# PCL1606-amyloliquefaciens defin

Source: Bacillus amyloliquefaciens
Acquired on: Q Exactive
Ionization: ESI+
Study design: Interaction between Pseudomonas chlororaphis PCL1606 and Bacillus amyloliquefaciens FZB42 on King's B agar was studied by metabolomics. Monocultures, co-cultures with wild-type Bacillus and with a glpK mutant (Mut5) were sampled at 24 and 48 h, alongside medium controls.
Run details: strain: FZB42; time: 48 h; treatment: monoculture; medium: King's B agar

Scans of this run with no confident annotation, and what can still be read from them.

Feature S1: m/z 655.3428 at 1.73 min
86.060[17] (C4H8NO+); 86.097[13] (C5H12N+); 127.087[36] (C6H11N2O+); 143.118[17] (C7H15N2O+); 155.082[37] (C7H11N2O2+); 171.077[20] (C7H11N2O3+); 172.108[9] (C7H14N3O2+); 260.124[61] (C10H18N3O5+); 283.140[10]; 357.177[100]; 368.230[9]; 414.199[20] (C17H28N5O7+); 485.236[21] (C20H33N6O8+); 655.343[27] (C28H47N8O10+ (precursor))
Annotation: Ion formula probably C28H47N8O10+. Confidence 0.58.

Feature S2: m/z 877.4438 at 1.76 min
86.060[29] (C4H8NO+); 127.087[52] (C6H11N2O+); 142.050[13] (C6H8NO3+); 155.081[44] (C7H11N2O2+); 171.076[48] (C7H11N2O3+); 187.108[59] (C8H15N2O3+); 211.108[17] (C10H15N2O3+); 268.129[38] (C12H18N3O4+); 325.150[13]; 357.177[40]; 454.229[97]; 624.301[18]; 721.352[100]; 877.441[52] (C39H61N10O13+ (precursor))
Annotation: Ion formula probably C39H61N10O13+. Confidence 0.54.

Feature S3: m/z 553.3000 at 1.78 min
86.060[11] (C4H8NO+); 127.087[100] (C6H11N2O+); 155.082[52] (C7H11N2O2+); 171.076[8] (C7H11N2O3+); 229.121[6]; 229.155[43] (C11H21N2O3+); 250.118[8] (C12H16N3O3+); 268.129[10] (C12H18N3O4+); 286.176[4]; 325.151[12] (C14H21N4O5+); 399.224[20] (C18H31N4O6+); 496.276[8] (C23H38N5O7+ (loss of C2H3NO)); 535.288[5] (C25H39N6O7+ (loss of H2O)); 553.299[49] (C25H41N6O8+ (precursor))
Annotation: C25H41N6O8+; most likely C25H40N6O8 as [M+H]+. No structure assigned. Confidence 0.80.

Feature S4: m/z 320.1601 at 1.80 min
120.081[30] (C8H10N+); 173.092[100] (C7H13N2O3+); 217.134[12] (C13H17N2O+); 245.128[8] (C14H17N2O2+ (loss of C2H5NO2)); 320.160[13] (C16H22N3O4+ (precursor))
Annotation: Likely Phe-Pro-Gly, NC(Cc1ccccc1)C(=O)N1CCCC1C(=O)NCC(=O)O or a close isomer (C16H21N3O4, [M+H]+). Confidence 0.81.
Chance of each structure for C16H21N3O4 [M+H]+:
- Phe-Pro-Gly, NC(Cc1ccccc1)C(=O)N1CCCC1C(=O)NCC(=O)O, p=0.81
- something else, p=0.19

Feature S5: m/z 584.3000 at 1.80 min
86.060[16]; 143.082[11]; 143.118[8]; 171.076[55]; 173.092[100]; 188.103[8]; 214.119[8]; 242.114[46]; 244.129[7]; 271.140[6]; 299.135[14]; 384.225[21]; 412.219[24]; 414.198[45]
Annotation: Low-mass fragments fit 173.092 C7H13N2O3+, 171.076 C7H11N2O3+, 143.118 C7H15N2O+, 143.082 C6H11N2O2+, 86.060 C4H8NO+.

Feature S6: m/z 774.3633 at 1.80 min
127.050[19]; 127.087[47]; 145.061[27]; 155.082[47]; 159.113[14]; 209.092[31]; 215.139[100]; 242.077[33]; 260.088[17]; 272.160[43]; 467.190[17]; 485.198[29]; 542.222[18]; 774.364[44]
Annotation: Low-mass fragments fit 159.113 C7H15N2O2+, 155.082 C7H11N2O2+, 145.061 C5H9N2O3+, 127.087 C6H11N2O+, 127.050 C5H7N2O2+.

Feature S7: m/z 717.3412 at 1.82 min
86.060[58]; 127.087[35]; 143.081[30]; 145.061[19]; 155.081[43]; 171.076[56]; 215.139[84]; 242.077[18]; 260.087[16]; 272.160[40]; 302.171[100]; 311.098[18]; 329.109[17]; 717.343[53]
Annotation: Formula candidates: C28H53N4O17+ (score 0.13, explains 100%). Low-mass fragments fit 171.076 C7H11N2O3+, 155.081 C7H11N2O2+, 145.061 C5H9N2O3+, 143.081 C6H11N2O2+, 127.087 C6H11N2O+, 86.060 C4H8NO+.

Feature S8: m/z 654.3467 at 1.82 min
127.087[28] (C6H11N2O+); 132.066[14] (C5H10NO3+); 155.082[36] (C7H11N2O2+); 183.149[40] (C10H19N2O+); 229.118[100] (C10H17N2O4+); 256.129[13] (C11H18N3O4+); 286.140[18] (C12H20N3O5+); 341.218[14]; 369.213[7]; 408.224[11]; 426.235[9]; 496.278[8] (C23H38N5O7+); 523.286[6] (C24H39N6O7+); 654.348[24] (C29H48N7O10+ (precursor))
Annotation: C29H48N7O10+; most likely C29H47N7O10 as [M+H]+. No structure assigned. Likely class: Polypeptides. Confidence 0.82.

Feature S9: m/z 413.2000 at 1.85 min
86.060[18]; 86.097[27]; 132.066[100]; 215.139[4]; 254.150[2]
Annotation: Low-mass fragments fit 132.066 C5H10NO3+, 86.097 C5H12N+, 86.060 C4H8NO+.

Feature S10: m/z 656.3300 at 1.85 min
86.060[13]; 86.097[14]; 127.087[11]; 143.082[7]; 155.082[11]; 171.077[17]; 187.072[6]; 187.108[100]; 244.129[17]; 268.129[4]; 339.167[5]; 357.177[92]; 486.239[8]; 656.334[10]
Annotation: Low-mass fragments fit 171.077 C7H11N2O3+, 155.082 C7H11N2O2+, 143.082 C6H11N2O2+, 127.087 C6H11N2O+, 86.097 C5H12N+, 86.060 C4H8NO+.

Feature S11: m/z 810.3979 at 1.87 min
86.060[20] (C4H8NO+); 127.087[41] (C6H11N2O+); 143.118[28] (C7H15N2O+); 155.082[43] (C7H11N2O2+); 171.077[37] (C7H11N2O3+); 187.108[63] (C8H15N2O3+); 211.108[11] (C10H15N2O3+); 266.113[11] (C12H16N3O4+); 268.130[26]; 357.176[37]; 454.230[100]; 511.247[20]; 640.291[20] (C22H42N9O13+); 810.399[29] (C35H56N9O13+ (precursor))
Annotation: Ion formula probably C35H56N9O13+. Confidence 0.56.

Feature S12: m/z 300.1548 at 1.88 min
84.045[18] (C4H6NO+); 86.097[100] (C5H12N+); 96.044[2]; 113.071[3]; 132.102[44] (C6H14NO2+); 141.066[9] (C6H9N2O2+); 143.118[10] (C7H15N2O+); 169.061[14] (C7H9N2O3+); 189.123[14] (C8H17N2O3+); 254.150[4]
Annotation: C13H22N3O5+; most likely C13H21N3O5 as [M+H]+. No structure assigned. Confidence 0.88.
Chance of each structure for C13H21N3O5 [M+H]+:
- CC(C)CC(NC(=O)CNC(=O)C1CCC(=O)N1)C(=O)O (in silico), p=0.15
- something else, p=0.85

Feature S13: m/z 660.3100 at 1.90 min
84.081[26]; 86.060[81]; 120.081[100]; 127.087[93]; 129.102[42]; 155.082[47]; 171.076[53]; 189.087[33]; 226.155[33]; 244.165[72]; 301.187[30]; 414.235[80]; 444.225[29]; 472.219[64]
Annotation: Low-mass fragments fit 171.076 C7H11N2O3+, 155.082 C7H11N2O2+, 129.102 C6H13N2O+, 127.087 C6H11N2O+, 120.081 C8H10N+, 86.060 C4H8NO+, 84.081 C5H10N+.

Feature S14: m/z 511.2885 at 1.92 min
86.097[4]; 127.087[69] (C6H11N2O+); 155.082[63] (C7H11N2O2+); 183.149[6] (C10H19N2O+); 208.108[13] (C10H14N3O2+); 212.103[9] (C9H14N3O3+); 226.119[12] (C10H16N3O3+); 229.155[100] (C11H21N2O3+); 255.145[7]; 283.140[17] (C12H19N4O4+); 286.176[29] (C13H24N3O4+); 380.193[4] (C17H26N5O5+); 493.278[6] (C23H37N6O6+ (loss of H2O)); 511.288[58] (C23H39N6O7+ (precursor))
Annotation: C23H39N6O7+; most likely C23H38N6O7 as [M+H]+. No structure assigned. Confidence 0.77.

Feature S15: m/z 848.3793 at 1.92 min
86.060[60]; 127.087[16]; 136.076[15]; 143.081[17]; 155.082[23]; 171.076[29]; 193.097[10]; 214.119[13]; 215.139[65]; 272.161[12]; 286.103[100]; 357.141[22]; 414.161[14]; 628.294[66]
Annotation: Low-mass fragments fit 171.076 C7H11N2O3+, 155.082 C7H11N2O2+, 143.081 C6H11N2O2+, 136.076 C8H10NO+, 127.087 C6H11N2O+, 86.060 C4H8NO+.

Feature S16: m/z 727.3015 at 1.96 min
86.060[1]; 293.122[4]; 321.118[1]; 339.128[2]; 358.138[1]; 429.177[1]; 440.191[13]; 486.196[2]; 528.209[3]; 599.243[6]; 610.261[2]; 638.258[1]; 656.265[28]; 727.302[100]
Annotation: C31H44N8NaO11+; most likely C31H44N8O11 as [M+Na]+. No structure assigned. Confidence 0.71.

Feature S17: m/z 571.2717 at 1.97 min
86.060[81] (C4H8NO+); 86.097[26] (C5H12N+); 120.066[3]; 143.082[27] (C6H11N2O2+); 159.077[40] (C6H11N2O3+); 171.076[44] (C7H11N2O3+); 177.087[6] (C6H13N2O4+); 189.087[5] (C7H13N2O4+); 254.150[3]; 272.124[100] (C11H18N3O5+); 282.145[3]; 290.134[94] (C11H20N3O6+); 395.192[4]; 553.261[13] (C24H37N6O9+ (loss of H2O))
Annotation: C24H39N6O10+; most likely C24H38N6O10 as [M+H]+. No structure assigned. Confidence 0.82.
Chance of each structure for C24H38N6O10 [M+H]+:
- CC(C)CC(NC(=O)CNC(=O)C1CCC(=O)N1)C(=O)N1CC(O)CC1C(=O)NCC(=O)NC(C(=O)O)C(C)O (in silico), p=0.15
- something else, p=0.85

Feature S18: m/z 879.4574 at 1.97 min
86.060[9] (C4H8NO+); 127.087[55] (C6H11N2O+); 155.082[48] (C7H11N2O2+); 171.077[10] (C7H11N2O3+); 183.149[33] (C10H19N2O+); 187.108[72] (C8H15N2O3+); 244.129[14] (C10H18N3O4+); 268.129[18] (C12H18N3O4+); 325.151[10]; 357.177[36]; 454.230[100]; 511.251[34]; 721.388[8]; 879.458[38] (C39H63N10O13+ (precursor))
Annotation: Ion formula probably C39H63N10O13+. Confidence 0.68.

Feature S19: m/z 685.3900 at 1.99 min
86.060[16] (C4H8NO+); 130.050[12] (C5H8NO3+); 143.081[8] (C6H11N2O2+); 147.076[29] (C5H11N2O3+); 171.077[23] (C7H11N2O3+); 171.149[20] (C9H19N2O+); 199.144[18] (C10H19N2O2+); 204.098[18] (C7H14N3O4+); 256.166[27] (C12H22N3O3+); 308.158[26]; 317.145[100]; 341.254[7] (C17H33N4O3+); 407.227[59]; 515.272[6] (C23H39N4O9+)
Annotation: Ion formula probably C30H53N8O10+. Confidence 0.74.

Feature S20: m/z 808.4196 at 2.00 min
127.087[63] (C6H11N2O+); 132.065[16] (C5H10NO3+); 155.081[73] (C7H11N2O2+); 183.149[39] (C10H19N2O+); 195.149[22] (C11H19N2O+); 229.118[57] (C10H17N2O4+); 238.118[22] (C11H16N3O3+); 256.130[15] (C11H18N3O4+); 286.139[18] (C12H20N3O5+); 505.277[17]; 523.286[18]; 562.298[19]; 580.311[31]; 808.421[100] (C36H58N9O12+ (precursor))
Annotation: C36H58N9O12+; most likely C36H57N9O12 as [M+H]+. No structure assigned. Confidence 0.81.

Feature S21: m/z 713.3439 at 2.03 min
86.060[20] (C4H8NO+); 86.097[27] (C5H12N+); 127.087[69] (C6H11N2O+); 155.082[43] (C7H11N2O2+); 167.081[11] (C8H11N2O2+); 171.076[16] (C7H11N2O3+); 199.108[21] (C9H15N2O3+); 224.103[14] (C10H14N3O3+); 227.102[30] (C10H15N2O4+); 284.124[27] (C12H18N3O5+); 302.171[14] (C13H24N3O5+); 415.219[25]; 525.226[11] (C17H33N8O11+); 713.347[100] (C30H49N8O12+ (precursor))
Annotation: C30H49N8O12+; most likely C30H48N8O12 as [M+H]+. No structure assigned. Confidence 0.76.

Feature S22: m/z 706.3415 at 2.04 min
86.060[1]; 138.053[2]; 143.081[1]; 171.077[3] (C7H11N2O3+); 211.069[9]; 260.125[1]; 280.127[4]; 307.137[1]; 308.122[42]; 421.206[26] (C19H33O10+); 496.202[4] (C21H30N5O9+); 593.255[16] (C26H37N6O10+); 635.320[4]; 706.341[100] (C32H48N7O11+ (precursor))
Annotation: Ion formula probably C32H48N7O11+. Another ion of the same compound would help confirm this. Confidence 0.57.

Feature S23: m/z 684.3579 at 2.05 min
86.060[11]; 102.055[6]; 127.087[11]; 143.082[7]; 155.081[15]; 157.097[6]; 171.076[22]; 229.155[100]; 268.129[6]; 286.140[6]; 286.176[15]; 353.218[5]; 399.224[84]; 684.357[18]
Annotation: Low-mass fragments fit 171.076 C7H11N2O3+, 157.097 C7H13N2O2+, 155.081 C7H11N2O2+, 143.082 C6H11N2O2+, 127.087 C6H11N2O+, 102.055 C4H8NO2+, 86.060 C4H8NO+.

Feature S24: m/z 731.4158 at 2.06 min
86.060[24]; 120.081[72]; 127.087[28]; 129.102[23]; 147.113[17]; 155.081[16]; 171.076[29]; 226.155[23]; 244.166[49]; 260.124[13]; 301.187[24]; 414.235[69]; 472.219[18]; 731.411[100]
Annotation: Low-mass fragments fit 171.076 C7H11N2O3+, 155.081 C7H11N2O2+, 147.113 C6H15N2O2+, 129.102 C6H13N2O+, 127.087 C6H11N2O+, 120.081 C8H10N+, 86.060 C4H8NO+.

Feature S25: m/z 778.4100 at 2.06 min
127.087[73] (C6H11N2O+); 153.102[18] (C8H13N2O+); 155.081[70] (C7H11N2O2+); 171.076[23] (C7H11N2O3+); 208.108[19] (C10H14N3O2+); 226.119[13] (C10H16N3O3+); 229.155[79] (C11H21N2O3+); 268.129[16] (C12H18N3O4+); 283.140[15]; 380.192[19]; 399.224[41]; 496.277[72]; 553.297[17] (C25H41N6O8+); 778.410[100] (C35H56N9O11+ (precursor))
Annotation: C35H56N9O11+; most likely C35H55N9O11 as [M+H]+. No structure assigned. Likely class: Polypeptides. Confidence 0.82.

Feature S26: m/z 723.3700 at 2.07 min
86.060[26] (C4H8NO+); 127.087[100] (C6H11N2O+); 143.082[11] (C6H11N2O2+); 155.081[60] (C7H11N2O2+); 171.076[43] (C7H11N2O3+); 211.108[8] (C10H15N2O3+); 250.118[16] (C12H16N3O3+); 268.129[20] (C12H18N3O4+); 302.170[40] (C13H24N3O5+); 325.150[16]; 399.224[81]; 422.204[13]; 569.293[16] (C25H41N6O9+); 723.368[84] (C32H51N8O11+ (precursor))
Annotation: C32H51N8O11+; most likely C32H50N8O11 as [M+H]+. No structure assigned. This scan alone may not settle the call. Confidence 0.72.
Chance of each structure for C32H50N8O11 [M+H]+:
- CC(C)CC(NC(=O)CNC(=O)C1CC(O)CN1C(=O)C1CCCN1C(=O)CNC(=O)C1CC(O)CN1C(=O)C1CCCN1C(=O)CN)C(=O)O (in silico), p=0.10
- something else, p=0.90

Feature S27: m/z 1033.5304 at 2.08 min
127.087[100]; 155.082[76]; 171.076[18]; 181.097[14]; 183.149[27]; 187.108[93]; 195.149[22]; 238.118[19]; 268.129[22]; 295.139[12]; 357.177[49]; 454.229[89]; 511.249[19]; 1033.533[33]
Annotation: Low-mass fragments fit 171.076 C7H11N2O3+, 155.082 C7H11N2O2+, 127.087 C6H11N2O+.

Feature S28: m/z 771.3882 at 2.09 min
86.060[11] (C4H8NO+); 127.087[11] (C6H11N2O+); 155.082[11] (C7H11N2O2+); 159.113[23] (C7H15N2O2+); 171.077[21] (C7H11N2O3+); 187.072[5] (C7H11N2O4+); 187.108[14] (C8H15N2O3+); 229.155[100] (C11H21N2O3+); 244.129[7] (C10H18N3O4+); 268.129[5] (C12H18N3O4+); 286.176[15] (C13H24N3O4+); 353.219[5]; 399.224[94]; 771.386[14] (C33H55N8O13+ (precursor))
Annotation: Ion formula probably C33H55N8O13+. Confidence 0.54.

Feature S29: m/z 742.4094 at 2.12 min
86.060[13] (C4H8NO+); 129.102[16] (C6H13N2O+); 130.050[10] (C5H8NO3+); 147.076[32] (C5H11N2O3+); 157.097[8] (C7H13N2O2+); 171.077[16] (C7H11N2O3+); 197.165[14] (C11H21N2O+); 204.098[19] (C7H14N3O4+); 225.160[9] (C12H21N2O2+); 313.187[12]; 317.145[100]; 327.202[11]; 398.277[17]; 426.272[12]
Annotation: Ion formula probably C32H56N9O11+. Confidence 0.78.
